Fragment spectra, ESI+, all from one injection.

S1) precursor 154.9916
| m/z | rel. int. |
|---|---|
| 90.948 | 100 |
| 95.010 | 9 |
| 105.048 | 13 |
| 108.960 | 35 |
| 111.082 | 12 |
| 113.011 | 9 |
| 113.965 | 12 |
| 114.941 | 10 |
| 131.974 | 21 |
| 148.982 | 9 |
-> Likely inorganic or metal-containing ion. A better scan would help confirm this. RT = 186 s

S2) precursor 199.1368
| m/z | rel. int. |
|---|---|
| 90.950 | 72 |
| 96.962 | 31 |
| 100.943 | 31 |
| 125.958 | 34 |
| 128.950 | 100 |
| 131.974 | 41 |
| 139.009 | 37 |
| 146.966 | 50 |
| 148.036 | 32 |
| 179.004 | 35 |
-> No formula scored well. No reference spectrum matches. RT = 166 s

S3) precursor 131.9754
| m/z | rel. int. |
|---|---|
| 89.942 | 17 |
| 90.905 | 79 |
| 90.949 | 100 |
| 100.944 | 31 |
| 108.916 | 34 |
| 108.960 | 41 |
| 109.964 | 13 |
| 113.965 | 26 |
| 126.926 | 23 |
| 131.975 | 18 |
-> Likely inorganic or metal-containing ion. RT = 177 s

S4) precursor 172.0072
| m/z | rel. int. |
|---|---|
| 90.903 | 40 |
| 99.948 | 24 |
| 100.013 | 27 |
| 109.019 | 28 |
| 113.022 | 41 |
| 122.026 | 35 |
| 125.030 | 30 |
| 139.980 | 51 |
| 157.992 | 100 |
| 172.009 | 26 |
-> Mass differences fit CH4O to 139.980. Candidate ion formulas, none certain: C6H6NO3S+ (score 0.67, explains 36%). Top candidate: [M+H]+ of C6H5NO3S. Under C6H6NO3S+: fragment formulas: 157.992 C5H4NO3S+, 113.022 C5H5O3+. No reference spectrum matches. RT = 195 s

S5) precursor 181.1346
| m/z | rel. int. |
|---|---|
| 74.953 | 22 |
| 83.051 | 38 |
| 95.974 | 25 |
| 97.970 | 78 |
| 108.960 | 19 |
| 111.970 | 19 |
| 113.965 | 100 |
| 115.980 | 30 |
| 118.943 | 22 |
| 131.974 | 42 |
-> Tentative composition C10H17N2O+. A better scan would help confirm this. Some main peaks are unassigned, so the spectrum may be mixed. RT = 164 s

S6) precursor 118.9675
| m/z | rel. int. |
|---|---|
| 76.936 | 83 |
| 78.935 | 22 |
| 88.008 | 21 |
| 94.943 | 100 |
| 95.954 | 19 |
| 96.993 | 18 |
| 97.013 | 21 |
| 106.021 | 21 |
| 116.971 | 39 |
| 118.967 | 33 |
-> Likely inorganic or metal-containing ion. A better scan would help confirm this. RT = 230 s

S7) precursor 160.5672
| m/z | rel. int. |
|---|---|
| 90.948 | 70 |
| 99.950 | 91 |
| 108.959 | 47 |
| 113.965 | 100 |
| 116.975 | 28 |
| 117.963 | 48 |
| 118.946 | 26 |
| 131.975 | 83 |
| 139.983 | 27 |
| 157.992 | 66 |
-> Likely inorganic or metal-containing ion. A better scan would help confirm this. RT = 192 s

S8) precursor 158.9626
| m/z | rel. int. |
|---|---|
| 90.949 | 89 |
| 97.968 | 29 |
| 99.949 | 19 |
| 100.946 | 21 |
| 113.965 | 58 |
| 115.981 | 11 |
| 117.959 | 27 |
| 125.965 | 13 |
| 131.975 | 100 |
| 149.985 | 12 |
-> Likely inorganic or metal-containing ion. A better scan would help confirm this. RT = 207 s

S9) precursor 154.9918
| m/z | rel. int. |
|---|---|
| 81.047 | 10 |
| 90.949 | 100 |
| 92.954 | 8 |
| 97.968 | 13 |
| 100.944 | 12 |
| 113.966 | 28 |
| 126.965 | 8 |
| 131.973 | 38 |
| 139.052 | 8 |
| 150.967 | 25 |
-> Likely inorganic or metal-containing ion. A better scan would help confirm this. RT = 160 s

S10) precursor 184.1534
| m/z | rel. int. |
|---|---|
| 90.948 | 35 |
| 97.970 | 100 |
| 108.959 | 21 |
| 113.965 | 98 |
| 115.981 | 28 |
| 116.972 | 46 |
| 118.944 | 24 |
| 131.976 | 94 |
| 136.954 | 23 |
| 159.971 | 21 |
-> Likely inorganic or metal-containing ion. RT = 197 s

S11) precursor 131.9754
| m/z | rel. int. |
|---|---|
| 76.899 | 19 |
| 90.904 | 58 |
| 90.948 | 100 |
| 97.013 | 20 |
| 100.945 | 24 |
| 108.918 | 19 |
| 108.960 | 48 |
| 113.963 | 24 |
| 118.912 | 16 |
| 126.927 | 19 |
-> Likely inorganic or metal-containing ion. RT = 208 s

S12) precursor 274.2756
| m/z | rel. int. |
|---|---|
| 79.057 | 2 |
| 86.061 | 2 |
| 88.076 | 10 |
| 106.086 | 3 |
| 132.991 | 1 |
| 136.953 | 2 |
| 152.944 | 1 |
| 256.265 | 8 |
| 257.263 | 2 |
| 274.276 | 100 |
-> Tentative composition C16H36NO2+. RT = 183 s

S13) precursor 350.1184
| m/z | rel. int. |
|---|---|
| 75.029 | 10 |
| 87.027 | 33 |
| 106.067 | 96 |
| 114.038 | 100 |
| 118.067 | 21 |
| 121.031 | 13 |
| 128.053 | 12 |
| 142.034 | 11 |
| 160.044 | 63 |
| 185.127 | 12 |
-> [M+H]+ of C16H19N3O4S; a weak lead is Ampicillin, CC1(C)SC2C(NC(=O)C(N)c3ccccc3)C(=O)N2C1C(=O)O or something close to it. RT = 163 s.
Chance of each structure for C16H19N3O4S [M+H]+: Ampicillin, CC1(C)SC2C(NC(=O)C(N)c3ccccc3)C(=O)N2C1C(=O)O, p=61%; CC1(C)SC(C2NC(=O)C(c3ccccc3)NC2=O)NC1C(=O)O, p=12%; CC1(C)SC(=O)C(NC(=O)C(N)c2ccccc2)=CNC1C(=O)O, p=6%; CC1(C)SC2C(C(=O)O)N=C(C(N)c3ccccc3)N2C1C(=O)O, p=4%; not listed, p=17%
Peaks: m/z 87.027 C4H7S+; m/z 106.067 C4H12NS+; m/z 114.038 C5H8NS+; m/z 121.031 C4H9O2S+; m/z 128.053 C6H10NS+; m/z 160.044 C6H10NO2S+ (loss of C10H10N2O2)

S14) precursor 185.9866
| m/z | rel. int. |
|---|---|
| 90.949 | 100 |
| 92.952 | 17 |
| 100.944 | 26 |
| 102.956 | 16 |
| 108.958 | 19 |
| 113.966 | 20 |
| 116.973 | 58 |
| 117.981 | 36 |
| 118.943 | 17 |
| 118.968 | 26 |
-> No formula scored well. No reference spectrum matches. RT = 199 s

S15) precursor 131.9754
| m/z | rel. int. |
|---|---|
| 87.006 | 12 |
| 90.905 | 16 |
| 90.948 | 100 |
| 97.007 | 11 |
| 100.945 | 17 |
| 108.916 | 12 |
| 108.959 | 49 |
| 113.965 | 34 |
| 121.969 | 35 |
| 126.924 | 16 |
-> Likely inorganic or metal-containing ion. RT = 242 s

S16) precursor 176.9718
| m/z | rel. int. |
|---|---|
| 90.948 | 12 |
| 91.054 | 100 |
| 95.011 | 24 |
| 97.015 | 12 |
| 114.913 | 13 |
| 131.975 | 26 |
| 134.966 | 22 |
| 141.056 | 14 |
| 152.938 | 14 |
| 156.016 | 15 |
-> Mass differences fit SO3 to 97.015. No formula scored well. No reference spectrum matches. RT = 197 s

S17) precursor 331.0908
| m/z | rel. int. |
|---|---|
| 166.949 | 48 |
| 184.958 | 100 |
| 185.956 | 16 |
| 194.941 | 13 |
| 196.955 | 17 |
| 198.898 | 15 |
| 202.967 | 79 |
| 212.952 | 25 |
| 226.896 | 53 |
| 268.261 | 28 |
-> Likely iron adduct ion: FeC13H25NO3S+. A better scan would help confirm this. RT = 194 s

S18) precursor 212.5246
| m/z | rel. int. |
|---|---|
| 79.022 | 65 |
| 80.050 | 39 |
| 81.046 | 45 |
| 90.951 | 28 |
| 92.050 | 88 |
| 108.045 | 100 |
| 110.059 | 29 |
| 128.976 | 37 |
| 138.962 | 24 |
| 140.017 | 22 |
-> No formula scored well. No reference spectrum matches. RT = 167 s

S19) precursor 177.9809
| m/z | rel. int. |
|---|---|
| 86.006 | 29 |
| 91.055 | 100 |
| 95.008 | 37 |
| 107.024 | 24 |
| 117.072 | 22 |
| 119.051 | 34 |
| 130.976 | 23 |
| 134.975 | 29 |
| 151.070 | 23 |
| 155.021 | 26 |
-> Mass differences fit HNCO to 134.975. No formula scored well. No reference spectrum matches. RT = 182 s

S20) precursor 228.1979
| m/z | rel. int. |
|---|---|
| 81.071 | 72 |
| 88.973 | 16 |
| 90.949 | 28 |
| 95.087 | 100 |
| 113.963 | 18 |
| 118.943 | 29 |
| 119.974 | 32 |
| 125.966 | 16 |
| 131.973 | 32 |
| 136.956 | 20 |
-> The ion is C13H26NO2+. A better scan would help confirm this. Some main peaks are unassigned, so the spectrum may be mixed. RT = 184 s

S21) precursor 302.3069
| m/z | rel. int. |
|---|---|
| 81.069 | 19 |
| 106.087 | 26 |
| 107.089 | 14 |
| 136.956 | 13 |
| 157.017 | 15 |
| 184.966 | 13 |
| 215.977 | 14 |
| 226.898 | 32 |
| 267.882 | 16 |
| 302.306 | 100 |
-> Tentative composition C18H40NO2+. A better scan would help confirm this. Some main peaks are unassigned, so the spectrum may be mixed. RT = 196 s

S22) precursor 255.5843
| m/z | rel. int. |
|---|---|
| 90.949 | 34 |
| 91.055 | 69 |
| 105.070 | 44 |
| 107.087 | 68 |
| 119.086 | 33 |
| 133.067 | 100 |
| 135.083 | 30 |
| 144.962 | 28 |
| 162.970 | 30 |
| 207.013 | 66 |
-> No formula scored well. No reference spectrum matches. RT = 201 s

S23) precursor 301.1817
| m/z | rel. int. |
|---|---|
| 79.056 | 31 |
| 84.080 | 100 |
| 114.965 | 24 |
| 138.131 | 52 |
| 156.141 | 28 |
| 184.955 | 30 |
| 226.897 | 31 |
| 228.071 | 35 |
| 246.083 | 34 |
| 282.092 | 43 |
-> No formula scored well. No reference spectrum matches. RT = 172 s

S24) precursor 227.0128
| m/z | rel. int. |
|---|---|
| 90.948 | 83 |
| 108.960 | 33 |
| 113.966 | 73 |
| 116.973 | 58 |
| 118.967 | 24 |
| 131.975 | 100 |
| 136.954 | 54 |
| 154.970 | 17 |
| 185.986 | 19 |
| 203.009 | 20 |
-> No formula scored well. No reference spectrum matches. RT = 199 s

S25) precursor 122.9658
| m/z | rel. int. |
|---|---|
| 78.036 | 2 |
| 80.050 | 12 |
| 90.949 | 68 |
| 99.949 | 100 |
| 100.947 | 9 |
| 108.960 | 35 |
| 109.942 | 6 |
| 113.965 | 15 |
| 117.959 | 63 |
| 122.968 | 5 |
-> Likely inorganic or metal-containing ion. RT = 175 s

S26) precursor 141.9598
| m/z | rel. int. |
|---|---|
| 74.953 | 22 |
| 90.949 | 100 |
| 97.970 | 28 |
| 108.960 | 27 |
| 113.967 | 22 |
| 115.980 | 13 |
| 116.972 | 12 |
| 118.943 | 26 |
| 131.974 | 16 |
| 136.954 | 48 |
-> Likely inorganic or metal-containing ion. RT = 192 s

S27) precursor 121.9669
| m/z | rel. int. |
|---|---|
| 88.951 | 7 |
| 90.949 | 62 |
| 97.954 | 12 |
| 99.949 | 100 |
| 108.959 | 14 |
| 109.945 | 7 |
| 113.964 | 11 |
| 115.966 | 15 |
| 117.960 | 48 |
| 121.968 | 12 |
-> Likely inorganic or metal-containing ion. RT = 180 s

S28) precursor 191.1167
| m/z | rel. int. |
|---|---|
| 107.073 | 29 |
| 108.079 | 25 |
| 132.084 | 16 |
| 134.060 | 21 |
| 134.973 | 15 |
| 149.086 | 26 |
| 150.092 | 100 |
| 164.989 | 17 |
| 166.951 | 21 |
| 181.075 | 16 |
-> Candidate ion formulas, none certain: C11H15N2O+ (score 0.12, explains 27%). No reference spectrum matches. RT = 162 s

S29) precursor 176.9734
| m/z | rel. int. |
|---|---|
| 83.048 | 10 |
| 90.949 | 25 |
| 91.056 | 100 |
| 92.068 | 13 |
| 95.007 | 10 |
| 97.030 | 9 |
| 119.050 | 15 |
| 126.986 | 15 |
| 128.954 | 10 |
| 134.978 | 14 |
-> No formula scored well. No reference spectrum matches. RT = 158 s

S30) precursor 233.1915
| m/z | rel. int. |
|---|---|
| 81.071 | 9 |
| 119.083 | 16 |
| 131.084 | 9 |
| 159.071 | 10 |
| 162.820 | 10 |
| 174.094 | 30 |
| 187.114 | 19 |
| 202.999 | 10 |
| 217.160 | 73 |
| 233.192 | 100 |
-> No formula scored well. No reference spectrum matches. RT = 235 s

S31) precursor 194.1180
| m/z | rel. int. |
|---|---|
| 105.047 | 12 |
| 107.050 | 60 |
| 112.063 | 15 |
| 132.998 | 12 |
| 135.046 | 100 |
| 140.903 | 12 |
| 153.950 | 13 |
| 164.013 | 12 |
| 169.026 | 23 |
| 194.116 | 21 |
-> The ion is C11H16NO2+. Some main peaks are unassigned, so the spectrum may be mixed. RT = 232 s

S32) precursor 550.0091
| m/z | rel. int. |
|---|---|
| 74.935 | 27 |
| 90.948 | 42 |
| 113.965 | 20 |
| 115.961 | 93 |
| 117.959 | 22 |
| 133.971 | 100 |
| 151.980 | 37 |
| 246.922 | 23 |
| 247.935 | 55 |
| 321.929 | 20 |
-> Likely inorganic or metal-containing ion. RT = 178 s

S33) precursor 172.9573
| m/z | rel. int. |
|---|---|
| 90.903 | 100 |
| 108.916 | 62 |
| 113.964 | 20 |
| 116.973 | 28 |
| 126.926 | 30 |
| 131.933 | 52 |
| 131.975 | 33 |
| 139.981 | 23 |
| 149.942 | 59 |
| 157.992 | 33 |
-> Likely inorganic or metal-containing ion. A better scan would help confirm this. RT = 190 s

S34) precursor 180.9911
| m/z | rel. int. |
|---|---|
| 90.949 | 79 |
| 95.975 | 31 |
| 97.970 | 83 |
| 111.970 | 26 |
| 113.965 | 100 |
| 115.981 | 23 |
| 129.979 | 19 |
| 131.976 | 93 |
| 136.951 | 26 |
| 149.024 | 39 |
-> Likely inorganic or metal-containing ion. RT = 192 s

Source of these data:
MS platform: maXis
Sample metadata: run type: blank
Project: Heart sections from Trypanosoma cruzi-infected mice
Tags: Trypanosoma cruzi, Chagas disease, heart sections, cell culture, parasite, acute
